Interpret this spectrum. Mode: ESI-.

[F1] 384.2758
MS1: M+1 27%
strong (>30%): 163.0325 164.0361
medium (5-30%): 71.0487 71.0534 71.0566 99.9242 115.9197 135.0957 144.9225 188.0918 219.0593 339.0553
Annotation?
Tentative composition C21H38NO5-. This scan alone may not settle the call. tR 73 s. CE 21.5.

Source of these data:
Sample origin: Solanum lycopersicum
Mass spectrometer: Thermo Q Exactive Plus Orbitrap
Sample: material: roots; extract: isopropanol/chloroform/methanol lipid extraction; treatment: control (no waterlogging); method: C30 reversed phase, negative mode; strain: Moneymaker; chromatography: Reversed phase; Thermo Accucore C30 (150 x 2.1mm,2.6um)
Project: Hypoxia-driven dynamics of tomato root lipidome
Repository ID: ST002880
